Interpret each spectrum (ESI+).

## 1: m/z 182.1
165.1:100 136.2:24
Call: Composition C9H12NO3+; not identified further. A better scan would help confirm this. RT = 12.4 min CE 35.

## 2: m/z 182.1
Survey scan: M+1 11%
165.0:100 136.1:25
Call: Ion formula probably C9H12NO3+. RT = 12.4 min CE 35.

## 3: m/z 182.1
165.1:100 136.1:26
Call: Composition C9H12NO3+; not identified further. A better scan would help confirm this. RT = 12.5 min CE 35.

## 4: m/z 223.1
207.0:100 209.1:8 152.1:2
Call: Ion formula probably C11H15N2O3+. Another ion of the same compound would help confirm this. RT = 12.5 min CE 35.

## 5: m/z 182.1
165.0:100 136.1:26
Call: Ion formula probably C9H12NO3+. A better scan would help confirm this. RT = 12.5 min CE 35.

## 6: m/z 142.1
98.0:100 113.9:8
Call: Ion formula probably C6H12N3O+. A better scan would help confirm this. RT = 14.2 min CE 35.

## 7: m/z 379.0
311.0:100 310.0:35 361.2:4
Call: Likely inorganic or metal-containing ion. A better scan would help confirm this. Confidence 0.78. RT = 14.5 min CE 35.

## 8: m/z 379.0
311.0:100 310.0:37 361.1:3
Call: Likely inorganic or metal-containing ion. A better scan would help confirm this. Confidence 0.78. RT = 14.6 min CE 35.

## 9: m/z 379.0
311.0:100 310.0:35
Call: Likely inorganic or metal-containing ion. A better scan would help confirm this. Confidence 0.78. RT = 14.6 min CE 35.

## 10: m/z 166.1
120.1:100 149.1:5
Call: Ion formula probably C9H12NO2+. A better scan would help confirm this. RT = 14.6 min CE 35.

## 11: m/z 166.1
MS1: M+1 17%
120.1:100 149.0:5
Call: Composition C9H12NO2+; not identified further. A better scan would help confirm this. RT = 14.7 min CE 35.

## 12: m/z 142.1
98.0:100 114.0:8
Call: Ion formula probably C6H12N3O+. A better scan would help confirm this. RT = 14.7 min CE 35.

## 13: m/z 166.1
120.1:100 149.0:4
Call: Composition C9H12NO2+; not identified further. A better scan would help confirm this. RT = 14.7 min CE 35.

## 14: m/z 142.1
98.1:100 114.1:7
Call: Ion formula probably C6H12N3O+. A better scan would help confirm this. RT = 14.7 min CE 35.

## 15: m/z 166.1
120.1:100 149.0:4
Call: Composition C9H12NO2+; not identified further. A better scan would help confirm this. RT = 14.7 min CE 35.

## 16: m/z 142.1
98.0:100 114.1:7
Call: Ion formula probably C6H12N3O+. A better scan would help confirm this. RT = 14.7 min CE 35.

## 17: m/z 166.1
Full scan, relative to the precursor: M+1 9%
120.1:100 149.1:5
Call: Ion formula probably C9H12NO2+. RT = 14.7 min CE 35.

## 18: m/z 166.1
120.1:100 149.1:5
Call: Ion formula probably C9H12NO2+. A better scan would help confirm this. RT = 14.8 min CE 35.

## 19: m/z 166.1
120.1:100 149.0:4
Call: Ion formula probably C9H12NO2+. RT = 14.8 min CE 35.

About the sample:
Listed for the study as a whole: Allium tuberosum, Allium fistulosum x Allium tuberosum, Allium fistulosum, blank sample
Instrument: LTQ-FT (Thermo Fisher Scientific)
Sample: cultivar: Nakamidori; tissue: leaf; organism: Allium fistulosum x Allium tuberosum
Dataset: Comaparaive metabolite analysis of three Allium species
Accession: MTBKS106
